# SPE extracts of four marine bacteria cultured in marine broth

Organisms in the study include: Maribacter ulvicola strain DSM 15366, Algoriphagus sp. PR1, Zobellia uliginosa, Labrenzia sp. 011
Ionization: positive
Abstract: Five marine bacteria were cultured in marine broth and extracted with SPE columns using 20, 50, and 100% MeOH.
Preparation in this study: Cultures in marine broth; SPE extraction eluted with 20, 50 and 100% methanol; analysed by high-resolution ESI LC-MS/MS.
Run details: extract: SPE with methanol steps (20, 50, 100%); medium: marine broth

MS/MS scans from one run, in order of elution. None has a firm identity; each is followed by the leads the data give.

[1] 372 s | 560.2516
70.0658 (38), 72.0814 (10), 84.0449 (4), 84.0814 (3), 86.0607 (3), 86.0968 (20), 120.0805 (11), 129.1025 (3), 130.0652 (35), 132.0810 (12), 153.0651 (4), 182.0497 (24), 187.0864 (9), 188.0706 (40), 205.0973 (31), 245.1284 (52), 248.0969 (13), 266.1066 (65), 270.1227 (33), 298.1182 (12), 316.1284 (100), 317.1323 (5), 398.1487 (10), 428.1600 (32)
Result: Ion C30H34N5O6+, likely [M+H]+ of C30H33N5O6; structure open. Class: Carboxylic acids and derivatives.
Fragment ions: 428.1600 C25H22N3O4+; 398.1487 C24H20N3O3+; 316.1284 C16H18N3O4+; 298.1182 C16H16N3O3+; 270.1227 C15H16N3O2+; 245.1284 C14H17N2O2+; 205.0973 C11H13N2O2+; 188.0706 C11H10NO2+; 187.0864 C11H11N2O+; 132.0810 C9H10N+; 130.0652 C9H8N+; 120.0805 C8H10N+; 86.0968 C5H12N+; 72.0814 C4H10N+; 70.0658 C4H8N+

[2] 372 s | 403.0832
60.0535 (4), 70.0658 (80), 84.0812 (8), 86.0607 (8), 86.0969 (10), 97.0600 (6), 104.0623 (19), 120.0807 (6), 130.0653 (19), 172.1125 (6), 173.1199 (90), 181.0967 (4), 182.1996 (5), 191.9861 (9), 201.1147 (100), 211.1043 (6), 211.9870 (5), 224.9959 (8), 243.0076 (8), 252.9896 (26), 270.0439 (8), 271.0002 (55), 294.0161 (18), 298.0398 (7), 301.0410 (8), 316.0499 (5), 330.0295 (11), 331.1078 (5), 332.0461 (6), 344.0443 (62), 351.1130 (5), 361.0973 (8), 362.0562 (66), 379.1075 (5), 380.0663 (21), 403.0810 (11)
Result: Fragments with one fitting formula: 172.1125 C12H14N+, 130.0653 C9H8N+, 120.0807 C8H10N+, 86.0969 C5H12N+, 86.0607 C4H8NO+, 84.0812 C5H10N+, 70.0658 C4H8N+. Commonly read as 130.0653 (indole methylene), 70.0658 (proline immonium), though other structures fit. No confident formula. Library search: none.

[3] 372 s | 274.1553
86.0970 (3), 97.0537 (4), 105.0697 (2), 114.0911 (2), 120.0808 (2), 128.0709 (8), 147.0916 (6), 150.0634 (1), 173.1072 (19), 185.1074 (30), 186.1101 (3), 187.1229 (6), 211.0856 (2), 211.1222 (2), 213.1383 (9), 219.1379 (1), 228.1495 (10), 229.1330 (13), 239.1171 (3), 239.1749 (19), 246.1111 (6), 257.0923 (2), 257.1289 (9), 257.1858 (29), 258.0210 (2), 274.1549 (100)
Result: Ion C15H20N3O2+, likely [M+H]+ of C15H19N3O2; structure open.
Fragment ions: 274.1549 C15H20N3O2+ precursor; 257.1289 C15H17N2O2+ loss of NH3; 239.1171 C15H15N2O+ loss of H2O + NH3; 229.1330 C14H17N2O+ loss of CH3NO; 228.1495 C14H18N3+ loss of CH2O2; 219.1379 C14H19O2+ loss of CHN3; 213.1383 C14H17N2+ loss of CH3NO2; 211.1222 C14H15N2+ loss of CH5NO2; 211.0856 C13H11N2O+ loss of C2H9NO; 187.1229 C12H15N2+ loss of C3H5NO2; 185.1074 C12H13N2+ loss of C3H7NO2; 173.1072 C11H13N2+; 147.0916 C9H11N2+; 128.0709 C6H10NO2+; 120.0808 C8H10N+; 114.0911 C6H12NO+; 105.0697 C8H9+; 86.0970 C5H12N+
